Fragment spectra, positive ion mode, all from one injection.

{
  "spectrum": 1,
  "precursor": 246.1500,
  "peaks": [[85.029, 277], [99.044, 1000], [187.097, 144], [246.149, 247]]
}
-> Best ion formula, uncertain: C15H20NO2+. (p = 0.88). It comes off at 3.3 min.
Peak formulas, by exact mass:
246.149 precursor
99.044 C5H7O2+
85.029 C4H5O2+

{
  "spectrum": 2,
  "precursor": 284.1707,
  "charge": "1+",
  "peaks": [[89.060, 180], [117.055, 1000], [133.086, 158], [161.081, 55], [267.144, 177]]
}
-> Tentatively COC(=O)COCCOCCOCCOCCO (C11H22O7, [M+NH4]+). Likely class: Carboxylic acids and derivatives. (p = 0.69). It comes off at 3.3 min.
Peak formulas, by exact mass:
267.144 C11H23O7+
133.086 C6H13O3+
117.055 C5H9O3+
89.060 C4H9O2+
Ranked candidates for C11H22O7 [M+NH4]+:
0.69 COC(=O)COCCOCCOCCOCCO
0.31 not listed

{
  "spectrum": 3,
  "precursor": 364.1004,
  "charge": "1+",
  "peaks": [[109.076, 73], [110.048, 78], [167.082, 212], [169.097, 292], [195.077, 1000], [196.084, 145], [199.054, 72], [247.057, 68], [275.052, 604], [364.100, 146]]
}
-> Small ions: 169.097 C8H13N2O2+, 167.082 C8H11N2O2+, 109.076 C6H9N2+. Candidate ion formulas, none certain: C13H22N3O5S2+, score 0.32. It comes off at 3.5 min.

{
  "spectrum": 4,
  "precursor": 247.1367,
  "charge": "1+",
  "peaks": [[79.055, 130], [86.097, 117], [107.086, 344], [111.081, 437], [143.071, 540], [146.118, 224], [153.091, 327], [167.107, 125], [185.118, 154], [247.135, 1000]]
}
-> Small ions: 143.071 C7H11O3+, 111.081 C7H11O+. It comes off at 3.5 min.

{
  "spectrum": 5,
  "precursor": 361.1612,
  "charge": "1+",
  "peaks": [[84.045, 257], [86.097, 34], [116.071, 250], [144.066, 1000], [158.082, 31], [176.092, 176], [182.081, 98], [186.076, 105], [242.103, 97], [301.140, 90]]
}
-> Candidate ion formulas, none certain: C15H25N2O8+, score 0.75. If right, neutral C15H24N2O8, [M+H]+. If C15H25N2O8+: fragment formulas: 301.140 C13H21N2O6+, 242.103 C11H16NO5+, 186.076 C8H12NO4+, 182.081 C9H12NO3+, 176.092 C7H14NO4+, 144.066 C6H10NO3+, 116.071 C5H10NO2+, 84.045 C4H6NO+. It comes off at 4.0 min.

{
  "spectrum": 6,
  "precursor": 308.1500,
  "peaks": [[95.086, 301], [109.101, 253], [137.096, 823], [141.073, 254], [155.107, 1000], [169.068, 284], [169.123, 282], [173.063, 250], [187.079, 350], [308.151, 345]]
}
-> C16H22NO5+; most likely C16H21NO5 as [M+H]+. No structure assigned. This scan alone may not settle the call. (p = 0.78). It comes off at 4.1 min.
Peak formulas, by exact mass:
308.151 precursor
169.123 C10H17O2+
155.107 C9H15O2+
137.096 C9H13O+
109.101 C8H13+
95.086 C7H11+

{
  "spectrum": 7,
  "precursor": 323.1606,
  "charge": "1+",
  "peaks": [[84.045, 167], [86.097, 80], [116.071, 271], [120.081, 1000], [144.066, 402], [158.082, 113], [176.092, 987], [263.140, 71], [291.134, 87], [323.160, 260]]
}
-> Likely COC(=O)CCC(NC(=O)C(N)Cc1ccccc1)C(=O)OC or a close isomer (C16H22N2O5, [M+H]+). (p = 0.72). It comes off at 4.2 min.
Peak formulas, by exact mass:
323.160 precursor
291.134 C15H19N2O4+
263.140 C14H19N2O3+
176.092 C7H14NO4+
158.082 C7H12NO3+
144.066 C6H10NO3+
120.081 C8H10N+
116.071 C5H10NO2+
86.097 C5H12N+
84.045 C4H6NO+
Ranked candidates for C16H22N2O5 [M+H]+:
0.72 COC(=O)CCC(NC(=O)C(N)Cc1ccccc1)C(=O)OC
0.28 not listed

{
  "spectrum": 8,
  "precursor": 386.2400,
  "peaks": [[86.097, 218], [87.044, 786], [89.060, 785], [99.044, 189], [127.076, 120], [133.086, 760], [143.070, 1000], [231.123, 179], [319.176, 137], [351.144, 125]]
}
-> Best ion formula, uncertain: C16H36NO9+. (p = 0.88). It comes off at 4.3 min.
Peak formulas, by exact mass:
319.176 C15H27O7+
143.070 C7H11O3+
133.086 C6H13O3+
127.076 C7H11O2+
99.044 C5H7O2+
89.060 C4H9O2+
87.044 C4H7O2+

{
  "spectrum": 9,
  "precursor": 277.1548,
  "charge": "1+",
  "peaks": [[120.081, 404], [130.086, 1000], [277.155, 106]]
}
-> C15H21N2O3+; most likely C15H20N2O3 as [M+H]+. No structure assigned. (p = 0.86). It comes off at 4.3 min.
Peak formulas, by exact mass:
277.155 precursor
130.086 C6H12NO2+
120.081 C8H10N+
Ranked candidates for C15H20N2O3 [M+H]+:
0.10 COC(=O)C1CCCN1C(=O)C(N)Cc1ccccc1 (in silico)
0.03 COC(=O)NC(C(=O)N1CCc2ccccc21)C(C)C
0.87 not listed

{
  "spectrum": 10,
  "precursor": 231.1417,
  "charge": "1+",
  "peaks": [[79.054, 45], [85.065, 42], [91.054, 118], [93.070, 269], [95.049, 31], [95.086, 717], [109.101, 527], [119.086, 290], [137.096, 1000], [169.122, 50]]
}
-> Best ion formula, uncertain: C12H23O2S+. (p = 0.69). It comes off at 4.4 min.
Peak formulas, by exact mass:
169.122 C10H17O2+
137.096 C9H13O+
119.086 C9H11+
109.101 C8H13+
95.086 C7H11+
93.070 C7H9+
91.054 C7H7+
85.065 C5H9O+
79.054 C6H7+

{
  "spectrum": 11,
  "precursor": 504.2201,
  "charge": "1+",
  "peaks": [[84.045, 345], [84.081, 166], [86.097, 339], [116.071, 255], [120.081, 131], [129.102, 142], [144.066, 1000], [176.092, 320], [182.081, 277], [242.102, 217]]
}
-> Small ions: 144.066 C6H10NO3+, 129.102 C6H13N2O+, 120.081 C8H10N+, 116.071 C5H10NO2+, 86.097 C5H12N+, 84.081 C5H10N+, 84.045 C4H6NO+. Candidate ion formulas, none certain: C21H34N3O11+, score 0.12. It comes off at 4.6 min.

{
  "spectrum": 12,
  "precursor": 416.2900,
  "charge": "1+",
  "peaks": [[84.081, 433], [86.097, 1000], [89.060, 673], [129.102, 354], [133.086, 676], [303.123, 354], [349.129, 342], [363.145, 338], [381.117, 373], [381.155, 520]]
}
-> Small ions: 133.086 C6H13O3+, 129.102 C6H13N2O+, 89.060 C4H9O2+, 86.097 C5H12N+, 84.081 C5H10N+. It comes off at 4.8 min.

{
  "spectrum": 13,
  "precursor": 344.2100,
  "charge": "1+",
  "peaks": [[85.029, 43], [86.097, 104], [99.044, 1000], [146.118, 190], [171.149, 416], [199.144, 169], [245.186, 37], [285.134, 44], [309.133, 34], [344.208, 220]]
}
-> Small ions: 171.149 C9H19N2O+, 146.118 C7H16NO2+, 99.044 C5H7O2+, 86.097 C5H12N+. It comes off at 5.1 min.

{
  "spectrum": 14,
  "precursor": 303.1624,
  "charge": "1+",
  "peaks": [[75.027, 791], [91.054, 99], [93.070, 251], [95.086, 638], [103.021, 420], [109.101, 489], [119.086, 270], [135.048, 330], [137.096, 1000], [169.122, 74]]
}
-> Candidate ion formulas, none certain: C15H27O4S+, score 0.83. If right, neutral C15H26O4S, [M+H]+. If C15H27O4S+: fragments: 169.122 C10H17O2+, 137.096 C9H13O+, 135.048 C5H11O2S+, 119.086 C9H11+, 109.101 C8H13+, 103.021 C4H7OS+, 95.086 C7H11+, 93.070 C7H9+, 91.054 C7H7+, 75.027 C3H7S+. It comes off at 5.3 min.

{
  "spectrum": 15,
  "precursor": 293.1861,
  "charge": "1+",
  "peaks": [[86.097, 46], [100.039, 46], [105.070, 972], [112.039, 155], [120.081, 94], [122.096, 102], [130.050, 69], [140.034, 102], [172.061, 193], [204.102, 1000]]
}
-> C16H25N2O3+; most likely C16H24N2O3 as [M+H]+. No structure assigned. Likely class: Carboxylic acids and derivatives. This scan alone may not settle the call. (p = 0.88). It comes off at 5.4 min.
Peak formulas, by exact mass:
204.102 C12H14NO2+
140.034 C6H6NO3+
130.050 C5H8NO3+
122.096 C8H12N+
120.081 C8H10N+
112.039 C5H6NO2+
105.070 C8H9+
100.039 C4H6NO2+
86.097 C5H12N+
Ranked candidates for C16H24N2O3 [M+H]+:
0.22 COC(=O)C(Cc1ccccc1)NC(=O)C(N)CC(C)C
0.78 not listed

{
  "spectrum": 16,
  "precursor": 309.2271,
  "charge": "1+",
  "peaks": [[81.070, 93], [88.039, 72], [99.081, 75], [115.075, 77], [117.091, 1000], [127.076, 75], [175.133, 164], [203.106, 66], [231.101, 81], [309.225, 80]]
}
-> C15H33O6+; most likely C15H32O6 as [M+H]+. No structure assigned. This scan alone may not settle the call. (p = 0.72). It comes off at 5.4 min.
Peak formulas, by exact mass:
309.225 precursor
175.133 C9H19O3+
127.076 C7H11O2+
117.091 C6H13O2+
115.075 C6H11O2+
99.081 C6H11O+
81.070 C6H9+
Ranked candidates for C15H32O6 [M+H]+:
0.15 PPG (5), CC(O)COC(C)COC(C)COC(C)COC(C)CO
0.03 CC(O)COC(C)COCC(C)OCC(C)OCC(C)O
0.82 not listed

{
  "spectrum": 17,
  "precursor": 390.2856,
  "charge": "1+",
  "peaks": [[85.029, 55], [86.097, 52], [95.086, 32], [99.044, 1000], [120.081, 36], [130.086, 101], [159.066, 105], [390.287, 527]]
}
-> Candidate ion formulas, none certain: C20H40NO6+, score 0.54. If C20H40NO6+: fragment formulas: 159.066 C7H11O4+, 99.044 C5H7O2+, 85.029 C4H5O2+. It comes off at 5.5 min.

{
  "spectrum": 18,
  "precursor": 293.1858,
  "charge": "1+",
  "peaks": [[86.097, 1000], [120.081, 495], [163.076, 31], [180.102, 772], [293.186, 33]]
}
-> Likely COC(=O)C(Cc1ccccc1)NC(=O)C(N)CC(C)C or a close isomer (C16H24N2O3, [M+H]+). Likely class: Carboxylic acids and derivatives. (p = 0.70). It comes off at 5.6 min.
Peak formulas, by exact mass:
293.186 precursor
180.102 C10H14NO2+
120.081 C8H10N+
86.097 C5H12N+
Ranked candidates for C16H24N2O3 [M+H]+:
0.70 COC(=O)C(Cc1ccccc1)NC(=O)C(N)CC(C)C
0.30 not listed

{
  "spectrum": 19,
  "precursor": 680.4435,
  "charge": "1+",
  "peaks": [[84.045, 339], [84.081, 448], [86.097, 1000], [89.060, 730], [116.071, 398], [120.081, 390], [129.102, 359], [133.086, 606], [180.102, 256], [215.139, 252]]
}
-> Ion formula C30H66NO15+; adduct and structure open. Likely class: Organooxygen compounds. This scan alone may not settle the call. (p = 0.93). It comes off at 5.7 min.
Peak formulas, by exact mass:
180.102 C10H14NO2+
133.086 C6H13O3+
89.060 C4H9O2+

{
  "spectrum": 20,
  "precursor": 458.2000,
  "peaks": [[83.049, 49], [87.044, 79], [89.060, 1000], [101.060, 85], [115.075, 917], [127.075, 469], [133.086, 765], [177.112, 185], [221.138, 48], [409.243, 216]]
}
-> Small ions: 133.086 C6H13O3+, 127.075 C7H11O2+, 115.075 C6H11O2+, 101.060 C5H9O2+, 89.060 C4H9O2+, 87.044 C4H7O2+. Candidate ion formulas, none certain: C25H32NO5S+, score 0.48; C19H33NNaO10+, score 0.14. It comes off at 5.8 min.

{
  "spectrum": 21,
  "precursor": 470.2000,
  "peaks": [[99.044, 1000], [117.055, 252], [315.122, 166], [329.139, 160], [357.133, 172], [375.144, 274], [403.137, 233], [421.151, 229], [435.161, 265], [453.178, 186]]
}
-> C22H32NO10+; most likely C22H28O10 as [M+NH4]+. No structure assigned. (p = 0.86). It comes off at 6.1 min.
Peak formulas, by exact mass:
421.151 C21H25O9+
375.144 C20H23O7+
357.133 C20H21O6+
329.139 C19H21O5+
117.055 C5H9O3+
99.044 C5H7O2+

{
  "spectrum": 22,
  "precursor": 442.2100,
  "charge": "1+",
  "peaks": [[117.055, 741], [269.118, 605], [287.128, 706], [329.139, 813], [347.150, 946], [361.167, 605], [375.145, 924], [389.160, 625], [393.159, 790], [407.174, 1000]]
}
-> C21H32NO9+; most likely C21H28O9 as [M+NH4]+. No structure assigned. (p = 0.99). It comes off at 6.2 min.
Peak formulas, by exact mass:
389.160 C21H25O7+
375.145 C20H23O7+
347.150 C19H23O6+
329.139 C19H21O5+
117.055 C5H9O3+

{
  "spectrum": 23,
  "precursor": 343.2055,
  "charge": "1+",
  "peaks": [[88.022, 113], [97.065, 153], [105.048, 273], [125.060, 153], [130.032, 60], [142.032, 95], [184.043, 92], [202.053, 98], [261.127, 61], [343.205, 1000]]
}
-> Best ion formula, uncertain: C17H31N2O3S+. (p = 0.64). It comes off at 6.2 min.
Peak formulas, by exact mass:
343.205 precursor
261.127 C11H21N2O3S+
202.053 C8H12NO3S+
184.043 C8H10NO2S+
142.032 C6H8NOS+
130.032 C5H8NOS+
125.060 C7H9O2+
105.048 C3H9N2S+
97.065 C6H9O+
88.022 C3H6NS+

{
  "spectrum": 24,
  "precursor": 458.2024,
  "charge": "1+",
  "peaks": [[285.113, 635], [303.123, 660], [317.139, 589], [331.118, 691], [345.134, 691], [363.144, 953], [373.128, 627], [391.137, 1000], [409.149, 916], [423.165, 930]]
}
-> Ion formula C21H32NO10+; adduct and structure open. (p = 1.00). It comes off at 6.3 min.
Peak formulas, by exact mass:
423.165 C21H27O9+
409.149 C20H25O9+
373.128 C20H21O7+
363.144 C19H23O7+
345.134 C19H21O6+
331.118 C18H19O6+
317.139 C18H21O5+

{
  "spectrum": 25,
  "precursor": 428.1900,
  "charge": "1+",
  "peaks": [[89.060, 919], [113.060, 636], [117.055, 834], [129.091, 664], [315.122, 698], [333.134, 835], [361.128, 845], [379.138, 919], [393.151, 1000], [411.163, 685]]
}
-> C20H30NO9+; most likely C20H26O9 as [M+NH4]+. No structure assigned. (p = 0.94). It comes off at 6.3 min.
Peak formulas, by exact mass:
361.128 C19H21O7+
333.134 C18H21O6+
315.122 C18H19O5+
129.091 C7H13O2+
117.055 C5H9O3+
113.060 C6H9O2+
89.060 C4H9O2+

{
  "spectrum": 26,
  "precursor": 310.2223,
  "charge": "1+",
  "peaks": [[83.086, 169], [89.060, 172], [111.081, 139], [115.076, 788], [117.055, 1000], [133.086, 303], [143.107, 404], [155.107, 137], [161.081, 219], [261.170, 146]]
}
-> C14H32NO6+; most likely C14H28O6 as [M+NH4]+. No structure assigned. This scan alone may not settle the call. (p = 0.90). It comes off at 6.4 min.
Peak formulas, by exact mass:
261.170 C13H25O5+
161.081 C7H13O4+
155.107 C9H15O2+
143.107 C8H15O2+
133.086 C6H13O3+
117.055 C5H9O3+
115.076 C6H11O2+
111.081 C7H11O+
89.060 C4H9O2+
83.086 C6H11+

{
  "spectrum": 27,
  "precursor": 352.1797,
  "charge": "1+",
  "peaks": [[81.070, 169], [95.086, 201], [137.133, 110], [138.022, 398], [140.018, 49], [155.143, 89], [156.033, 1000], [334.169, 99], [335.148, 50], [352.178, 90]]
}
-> Small ions: 155.143 C10H19O+, 137.133 C10H17+, 95.086 C7H11+, 81.070 C6H9+. Candidate ion formulas, none certain: C15H30NO6S+, score 0.46. It comes off at 6.5 min.

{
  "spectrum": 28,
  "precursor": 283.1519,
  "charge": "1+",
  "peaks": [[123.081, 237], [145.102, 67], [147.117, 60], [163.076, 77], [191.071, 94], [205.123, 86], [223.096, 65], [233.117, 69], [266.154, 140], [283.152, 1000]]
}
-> Small ions: 147.117 C11H15+, 145.102 C11H13+. It comes off at 6.6 min.

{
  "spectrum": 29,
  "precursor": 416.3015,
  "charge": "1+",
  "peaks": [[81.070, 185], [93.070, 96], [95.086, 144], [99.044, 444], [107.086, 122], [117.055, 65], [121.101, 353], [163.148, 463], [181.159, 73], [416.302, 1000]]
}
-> Best ion formula, uncertain: C22H42NO6+. (p = 0.88). It comes off at 6.6 min.
Peak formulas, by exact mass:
416.302 precursor
181.159 C12H21O+
163.148 C12H19+
121.101 C9H13+
117.055 C5H9O3+
107.086 C8H11+
99.044 C5H7O2+
95.086 C7H11+
93.070 C7H9+
81.070 C6H9+

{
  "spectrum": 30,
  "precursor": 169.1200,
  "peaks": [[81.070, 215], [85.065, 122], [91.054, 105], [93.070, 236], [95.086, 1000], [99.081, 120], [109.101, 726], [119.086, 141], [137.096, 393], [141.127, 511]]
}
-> C10H17O2+; most likely C10H16O2 as [M+H]+. No structure assigned. (p = 0.72). It comes off at 6.7 min.
Peak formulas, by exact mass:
141.127 C9H17O+
137.096 C9H13O+
119.086 C9H11+
109.101 C8H13+
99.081 C6H11O+
95.086 C7H11+
93.070 C7H9+
91.054 C7H7+
85.065 C5H9O+
81.070 C6H9+

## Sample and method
Source given for the study: environmental samples
Mass spectrometer: Q Exactive
This injection: material: reef seawater dissolved organic matter (PPL extract); extract: solid-phase extraction (PPL); setting: coral reef, Moorea
Data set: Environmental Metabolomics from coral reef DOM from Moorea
